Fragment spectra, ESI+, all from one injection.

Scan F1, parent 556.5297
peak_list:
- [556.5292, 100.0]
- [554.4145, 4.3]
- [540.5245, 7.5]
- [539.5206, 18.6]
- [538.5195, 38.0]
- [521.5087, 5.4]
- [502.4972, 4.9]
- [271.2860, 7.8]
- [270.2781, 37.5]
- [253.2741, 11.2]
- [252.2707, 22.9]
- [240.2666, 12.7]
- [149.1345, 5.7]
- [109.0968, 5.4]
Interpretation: Composition C34H70NO4+; not identified further. A better scan would help confirm this. Retention 12.7 min.

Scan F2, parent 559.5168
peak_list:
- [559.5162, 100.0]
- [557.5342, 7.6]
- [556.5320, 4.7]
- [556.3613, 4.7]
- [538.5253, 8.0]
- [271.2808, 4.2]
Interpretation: Composition C34H68N2NaO2+; not identified further. Another ion of the same compound would help confirm this. Retention 12.7 min.

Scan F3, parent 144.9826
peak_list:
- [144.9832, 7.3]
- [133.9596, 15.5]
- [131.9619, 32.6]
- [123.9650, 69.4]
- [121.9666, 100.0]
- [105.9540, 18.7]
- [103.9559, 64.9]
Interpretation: Likely inorganic or metal-containing ion. Retention 12.6 min.

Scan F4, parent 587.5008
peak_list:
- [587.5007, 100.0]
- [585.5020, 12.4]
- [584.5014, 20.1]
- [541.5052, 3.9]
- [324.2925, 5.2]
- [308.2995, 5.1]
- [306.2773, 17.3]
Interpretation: Likely inorganic or metal-containing ion. Retention 12.6 min.

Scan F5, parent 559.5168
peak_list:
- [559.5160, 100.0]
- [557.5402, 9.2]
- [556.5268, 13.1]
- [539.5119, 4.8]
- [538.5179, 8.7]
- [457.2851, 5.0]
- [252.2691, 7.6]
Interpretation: Composition C34H68N2NaO2+; not identified further. Another ion of the same compound would help confirm this. Retention 12.7 min.

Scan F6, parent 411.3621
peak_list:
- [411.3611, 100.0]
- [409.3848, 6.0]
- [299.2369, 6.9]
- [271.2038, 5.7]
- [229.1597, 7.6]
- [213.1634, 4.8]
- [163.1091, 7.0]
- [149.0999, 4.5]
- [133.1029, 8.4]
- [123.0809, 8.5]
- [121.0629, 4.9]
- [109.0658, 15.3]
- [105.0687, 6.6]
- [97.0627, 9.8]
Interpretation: Tentative composition C29H47O+. A better scan would help confirm this. Retention 12.7 min.

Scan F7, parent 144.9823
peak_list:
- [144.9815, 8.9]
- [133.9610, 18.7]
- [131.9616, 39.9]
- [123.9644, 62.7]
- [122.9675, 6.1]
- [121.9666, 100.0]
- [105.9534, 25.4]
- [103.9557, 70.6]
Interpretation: Likely inorganic or metal-containing ion. Retention 13.2 min.

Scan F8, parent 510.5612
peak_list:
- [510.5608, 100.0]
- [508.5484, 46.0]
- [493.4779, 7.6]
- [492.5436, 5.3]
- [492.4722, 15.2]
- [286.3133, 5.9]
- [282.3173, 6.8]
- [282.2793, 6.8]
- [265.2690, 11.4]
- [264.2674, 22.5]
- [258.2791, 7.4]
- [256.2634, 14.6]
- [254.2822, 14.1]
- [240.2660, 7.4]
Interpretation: Composition C34H72NO+; not identified further. A better scan would help confirm this. Retention 12.6 min.

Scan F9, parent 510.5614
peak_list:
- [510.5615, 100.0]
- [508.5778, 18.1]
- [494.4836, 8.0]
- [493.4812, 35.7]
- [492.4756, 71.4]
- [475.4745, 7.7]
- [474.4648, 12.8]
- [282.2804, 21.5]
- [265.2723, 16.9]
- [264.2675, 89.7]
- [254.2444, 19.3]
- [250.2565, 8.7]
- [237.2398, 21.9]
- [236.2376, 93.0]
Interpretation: Composition C34H72NO+; not identified further. A better scan would help confirm this. Retention 12.7 min.

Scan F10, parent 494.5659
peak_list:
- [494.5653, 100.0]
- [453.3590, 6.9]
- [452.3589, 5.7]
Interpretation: Composition C34H72N+; not identified further. A better scan would help confirm this. Retention 12.9 min.

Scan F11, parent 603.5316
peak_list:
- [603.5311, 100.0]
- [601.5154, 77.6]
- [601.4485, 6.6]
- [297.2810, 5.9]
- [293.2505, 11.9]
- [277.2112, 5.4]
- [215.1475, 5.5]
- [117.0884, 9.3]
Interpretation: Tentative formulas, best first: C34H71N2O6+, score 0.10. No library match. Retention 12.6 min.

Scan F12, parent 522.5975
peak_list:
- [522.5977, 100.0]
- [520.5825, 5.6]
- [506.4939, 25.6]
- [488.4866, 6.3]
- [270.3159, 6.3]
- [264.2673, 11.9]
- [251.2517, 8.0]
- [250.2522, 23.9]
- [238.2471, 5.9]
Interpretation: Composition C36H76N+; not identified further. A better scan would help confirm this. Retention 13.2 min.

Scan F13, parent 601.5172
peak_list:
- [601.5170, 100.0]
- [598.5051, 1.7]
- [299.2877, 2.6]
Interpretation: Tentative composition C37H70NaO4+. A better scan would help confirm this. Retention 13.4 min.

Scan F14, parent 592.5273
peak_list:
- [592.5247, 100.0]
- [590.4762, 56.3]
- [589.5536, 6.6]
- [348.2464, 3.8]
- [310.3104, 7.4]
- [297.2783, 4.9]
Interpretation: Composition C35H71NNaO4+; not identified further. Another ion of the same compound would help confirm this. Retention 13.3 min.

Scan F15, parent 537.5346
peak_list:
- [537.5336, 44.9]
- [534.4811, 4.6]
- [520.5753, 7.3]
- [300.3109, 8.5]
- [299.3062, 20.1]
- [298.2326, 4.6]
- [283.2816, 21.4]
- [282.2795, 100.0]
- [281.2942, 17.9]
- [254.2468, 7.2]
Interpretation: [M+H]+ of C34H68N2O2; a weak lead is N-[2-(hexadecanoylamino)ethyl]hexadecanamide, CCCCCCCCCCCCCCCC(=O)NCCNC(=O)CCCCCCCCCCCCCCC or something close to it. Class: Fatty Acyls. Retention 12.7 min.
Chance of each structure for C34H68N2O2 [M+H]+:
  N-[2-(hexadecanoylamino)ethyl]hexadecanamide, CCCCCCCCCCCCCCCC(=O)NCCNC(=O)CCCCCCCCCCCCCCC 0.67
  none of these 0.33
Peak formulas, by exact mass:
  254.2468 C16H32NO+
  281.2942 C18H37N2+
  282.2795 C18H36NO+
  299.3062 C18H39N2O+
  537.5336 C34H69N2O2+ (precursor)

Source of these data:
Organism or sample type: Homo sapiens
Instrument: maXis
Study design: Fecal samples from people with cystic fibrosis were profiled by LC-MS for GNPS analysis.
Material: feces
Clinical group: cystic fibrosis
Title: CF Fecal study
Keywords: cystic fibrosis, fecal
